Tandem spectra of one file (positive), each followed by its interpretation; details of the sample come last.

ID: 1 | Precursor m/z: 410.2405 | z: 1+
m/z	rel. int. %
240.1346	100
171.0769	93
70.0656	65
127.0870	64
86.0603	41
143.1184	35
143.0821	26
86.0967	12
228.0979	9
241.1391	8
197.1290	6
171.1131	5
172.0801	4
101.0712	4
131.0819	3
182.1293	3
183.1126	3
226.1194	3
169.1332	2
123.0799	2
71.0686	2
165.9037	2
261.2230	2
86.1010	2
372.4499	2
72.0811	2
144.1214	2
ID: Main product ions: 240.1346 C11H18N3O3+, 171.0769 C7H11N2O3+, 143.1184 C7H15N2O+, 127.0870 C6H11N2O+, 86.0603 C4H8NO+, 70.0656 C4H8N+. Ion C19H32N5O5+, likely [M+H]+ of C19H31N5O5; structure open. Estimated probability 0.78. Retention time: 2.3 min.

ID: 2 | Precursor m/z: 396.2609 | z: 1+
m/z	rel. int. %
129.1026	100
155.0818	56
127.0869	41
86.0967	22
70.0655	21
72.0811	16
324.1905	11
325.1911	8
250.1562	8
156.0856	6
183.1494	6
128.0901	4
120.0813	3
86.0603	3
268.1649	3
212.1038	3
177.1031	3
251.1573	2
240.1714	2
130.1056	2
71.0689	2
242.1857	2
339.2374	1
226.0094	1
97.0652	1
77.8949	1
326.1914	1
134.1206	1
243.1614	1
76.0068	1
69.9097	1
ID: Ion C19H34N5O4+, likely [M+H]+ of C19H33N5O4; structure open. Estimated probability 0.72. Retention time: 2.3 min.

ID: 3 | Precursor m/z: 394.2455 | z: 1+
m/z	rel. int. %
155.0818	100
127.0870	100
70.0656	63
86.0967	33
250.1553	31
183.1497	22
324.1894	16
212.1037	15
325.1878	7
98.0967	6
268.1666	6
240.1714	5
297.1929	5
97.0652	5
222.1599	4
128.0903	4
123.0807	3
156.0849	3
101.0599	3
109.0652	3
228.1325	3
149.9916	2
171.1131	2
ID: Ion formula probably C19H32N5O4+. Estimated probability 0.56. Retention time: 2.3 min.
Ranked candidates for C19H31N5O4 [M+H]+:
- 0.14 CC(=O)N1CCN(C(=O)NC2CCCCC2)CC1C(=O)NC1CCCNC1=O
- 0.86 other

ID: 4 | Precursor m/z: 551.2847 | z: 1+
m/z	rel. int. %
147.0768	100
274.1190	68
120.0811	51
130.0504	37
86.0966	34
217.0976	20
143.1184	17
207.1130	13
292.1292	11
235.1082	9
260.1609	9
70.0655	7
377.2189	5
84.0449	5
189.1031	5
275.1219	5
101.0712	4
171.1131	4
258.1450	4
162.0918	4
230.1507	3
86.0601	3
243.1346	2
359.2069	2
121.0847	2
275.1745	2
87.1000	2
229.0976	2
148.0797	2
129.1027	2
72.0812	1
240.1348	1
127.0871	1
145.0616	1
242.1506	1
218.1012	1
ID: Ion formula probably C25H39N6O8+. This spectrum alone may not be enough to confirm it. Estimated probability 0.73. Retention time: 2.3 min.

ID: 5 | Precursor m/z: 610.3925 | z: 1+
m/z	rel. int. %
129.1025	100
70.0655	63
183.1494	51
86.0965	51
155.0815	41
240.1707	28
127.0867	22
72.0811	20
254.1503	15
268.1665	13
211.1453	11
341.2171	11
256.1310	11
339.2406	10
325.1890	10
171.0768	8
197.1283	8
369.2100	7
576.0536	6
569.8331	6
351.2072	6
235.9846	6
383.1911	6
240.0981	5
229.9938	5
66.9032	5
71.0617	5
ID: Ion formula probably C26H58NO14+. The selected precursor is its M+2 isotope peak. Retention time: 2.7 min.

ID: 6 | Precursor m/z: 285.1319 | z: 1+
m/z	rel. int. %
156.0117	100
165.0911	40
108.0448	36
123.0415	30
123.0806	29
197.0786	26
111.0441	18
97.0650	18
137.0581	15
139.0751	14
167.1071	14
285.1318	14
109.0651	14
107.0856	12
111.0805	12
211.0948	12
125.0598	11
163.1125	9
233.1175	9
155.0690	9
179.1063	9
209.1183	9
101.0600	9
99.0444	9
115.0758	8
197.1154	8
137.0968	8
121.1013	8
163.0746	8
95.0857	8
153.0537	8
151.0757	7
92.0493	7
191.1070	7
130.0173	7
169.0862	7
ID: Precursor loses C6H10O4 to 139.0751. Fragments with one fitting formula: 111.0441 C6H7O2+, 109.0651 C7H9O+, 108.0448 C6H6NO+, 107.0856 C8H11+, 97.0650 C6H9O+. Retention time: 2.7 min.

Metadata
Source: Homo sapiens
Acquired on: Q Exactive
Sample: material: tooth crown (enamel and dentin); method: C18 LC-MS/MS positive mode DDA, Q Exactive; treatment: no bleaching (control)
Data set: phase 3 300 human teeth samples
Accession: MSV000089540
